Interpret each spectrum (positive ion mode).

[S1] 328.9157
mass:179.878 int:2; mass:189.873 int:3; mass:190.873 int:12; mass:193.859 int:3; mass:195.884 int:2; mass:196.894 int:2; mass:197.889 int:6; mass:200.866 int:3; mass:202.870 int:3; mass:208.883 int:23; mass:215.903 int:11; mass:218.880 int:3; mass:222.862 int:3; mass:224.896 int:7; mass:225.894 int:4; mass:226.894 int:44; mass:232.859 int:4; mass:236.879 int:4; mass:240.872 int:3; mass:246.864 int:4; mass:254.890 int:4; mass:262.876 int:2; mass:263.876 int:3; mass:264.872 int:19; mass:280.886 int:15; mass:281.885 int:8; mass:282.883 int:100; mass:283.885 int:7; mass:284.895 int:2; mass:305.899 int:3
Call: Likely inorganic or metal-containing ion. Estimated probability 0.80. Elutes at 10.3 min.

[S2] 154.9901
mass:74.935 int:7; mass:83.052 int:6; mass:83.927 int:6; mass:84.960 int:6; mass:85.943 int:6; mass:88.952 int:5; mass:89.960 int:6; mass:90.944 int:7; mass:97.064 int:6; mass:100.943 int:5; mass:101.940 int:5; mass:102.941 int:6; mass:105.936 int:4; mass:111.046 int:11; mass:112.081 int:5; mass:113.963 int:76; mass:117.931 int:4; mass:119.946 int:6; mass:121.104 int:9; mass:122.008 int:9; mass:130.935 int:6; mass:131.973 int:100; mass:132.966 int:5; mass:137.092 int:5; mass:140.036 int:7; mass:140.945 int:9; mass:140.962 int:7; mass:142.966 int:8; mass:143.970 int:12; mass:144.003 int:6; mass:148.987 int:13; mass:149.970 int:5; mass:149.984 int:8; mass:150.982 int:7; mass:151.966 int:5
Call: Likely inorganic or metal-containing ion. A better scan would help confirm this. Estimated probability 0.78. Elutes at 10.3 min.

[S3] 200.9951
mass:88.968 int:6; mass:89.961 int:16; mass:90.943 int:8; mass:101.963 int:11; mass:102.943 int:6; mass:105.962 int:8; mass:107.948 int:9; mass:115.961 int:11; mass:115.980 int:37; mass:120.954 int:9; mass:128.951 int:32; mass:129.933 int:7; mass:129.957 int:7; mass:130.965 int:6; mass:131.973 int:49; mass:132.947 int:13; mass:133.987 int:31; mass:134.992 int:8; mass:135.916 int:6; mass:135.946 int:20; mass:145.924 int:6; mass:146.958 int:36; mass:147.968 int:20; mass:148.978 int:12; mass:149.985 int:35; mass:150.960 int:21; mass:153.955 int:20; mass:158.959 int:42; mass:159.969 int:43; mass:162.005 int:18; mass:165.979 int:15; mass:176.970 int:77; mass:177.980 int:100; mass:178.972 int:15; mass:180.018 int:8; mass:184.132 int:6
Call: Likely inorganic or metal-containing ion. Estimated probability 0.80. Elutes at 10.2 min.

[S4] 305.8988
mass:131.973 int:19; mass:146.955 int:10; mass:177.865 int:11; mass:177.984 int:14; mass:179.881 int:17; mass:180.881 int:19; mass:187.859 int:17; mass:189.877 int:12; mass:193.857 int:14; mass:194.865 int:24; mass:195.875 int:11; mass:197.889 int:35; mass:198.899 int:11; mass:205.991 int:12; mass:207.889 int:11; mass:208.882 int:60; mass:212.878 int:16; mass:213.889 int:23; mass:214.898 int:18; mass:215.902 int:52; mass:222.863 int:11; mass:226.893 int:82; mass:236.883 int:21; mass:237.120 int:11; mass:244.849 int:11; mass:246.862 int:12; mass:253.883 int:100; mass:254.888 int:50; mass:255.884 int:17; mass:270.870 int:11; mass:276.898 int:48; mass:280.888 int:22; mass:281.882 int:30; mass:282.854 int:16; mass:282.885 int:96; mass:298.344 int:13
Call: Likely inorganic or metal-containing ion. Estimated probability 0.80. Elutes at 10.3 min.

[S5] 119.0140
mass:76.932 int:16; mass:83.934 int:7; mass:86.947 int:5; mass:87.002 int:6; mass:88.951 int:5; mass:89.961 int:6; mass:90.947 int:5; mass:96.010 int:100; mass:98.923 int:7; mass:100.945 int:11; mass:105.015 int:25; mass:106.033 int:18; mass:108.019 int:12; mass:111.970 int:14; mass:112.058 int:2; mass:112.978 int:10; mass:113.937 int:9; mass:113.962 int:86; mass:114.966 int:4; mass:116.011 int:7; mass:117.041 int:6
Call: Likely inorganic or metal-containing ion. A better scan would help confirm this. Estimated probability 0.76. Elutes at 10.3 min.

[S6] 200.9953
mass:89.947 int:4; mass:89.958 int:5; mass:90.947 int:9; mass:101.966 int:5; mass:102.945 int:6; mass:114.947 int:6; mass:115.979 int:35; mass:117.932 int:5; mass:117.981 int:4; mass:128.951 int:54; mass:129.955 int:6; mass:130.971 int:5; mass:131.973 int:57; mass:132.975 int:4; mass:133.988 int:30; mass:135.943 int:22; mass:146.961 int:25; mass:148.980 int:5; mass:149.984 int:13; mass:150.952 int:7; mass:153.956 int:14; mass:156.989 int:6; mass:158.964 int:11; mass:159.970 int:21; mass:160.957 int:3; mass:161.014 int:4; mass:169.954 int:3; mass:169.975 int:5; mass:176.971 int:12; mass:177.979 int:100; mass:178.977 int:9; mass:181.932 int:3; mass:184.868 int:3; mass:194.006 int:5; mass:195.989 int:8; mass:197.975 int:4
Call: Likely inorganic or metal-containing ion. Estimated probability 0.80. Elutes at 10.3 min.

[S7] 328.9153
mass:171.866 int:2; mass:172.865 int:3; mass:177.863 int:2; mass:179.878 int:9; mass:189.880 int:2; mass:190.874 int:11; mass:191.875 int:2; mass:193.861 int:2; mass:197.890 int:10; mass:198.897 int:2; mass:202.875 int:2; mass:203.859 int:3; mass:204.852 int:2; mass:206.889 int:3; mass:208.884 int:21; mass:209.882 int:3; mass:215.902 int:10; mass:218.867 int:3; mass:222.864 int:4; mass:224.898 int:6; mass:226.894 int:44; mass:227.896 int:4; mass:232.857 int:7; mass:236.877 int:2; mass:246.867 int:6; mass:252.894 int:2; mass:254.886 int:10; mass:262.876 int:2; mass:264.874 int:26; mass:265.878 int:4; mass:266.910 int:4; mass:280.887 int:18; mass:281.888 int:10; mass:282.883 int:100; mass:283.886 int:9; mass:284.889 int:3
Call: Likely inorganic or metal-containing ion. Estimated probability 0.80. Elutes at 10.3 min.

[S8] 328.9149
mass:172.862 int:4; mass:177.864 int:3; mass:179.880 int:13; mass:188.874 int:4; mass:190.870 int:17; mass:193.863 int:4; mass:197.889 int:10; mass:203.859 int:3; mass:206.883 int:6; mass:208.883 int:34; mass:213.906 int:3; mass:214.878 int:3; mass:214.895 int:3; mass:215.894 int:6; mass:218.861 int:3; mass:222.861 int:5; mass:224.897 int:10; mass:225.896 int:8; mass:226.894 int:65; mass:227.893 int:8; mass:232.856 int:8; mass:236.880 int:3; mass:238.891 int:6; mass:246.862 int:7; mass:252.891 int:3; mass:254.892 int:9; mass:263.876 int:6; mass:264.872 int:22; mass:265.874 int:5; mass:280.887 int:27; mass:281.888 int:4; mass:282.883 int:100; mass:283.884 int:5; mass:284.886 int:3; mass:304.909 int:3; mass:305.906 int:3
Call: Likely inorganic or metal-containing ion. Estimated probability 0.80. Elutes at 10.3 min.

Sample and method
Source given for the study: Escherichia coli
MS platform: maXis 4G
Sample: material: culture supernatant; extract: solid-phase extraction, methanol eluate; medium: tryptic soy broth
Title: AMG Bloom Attack
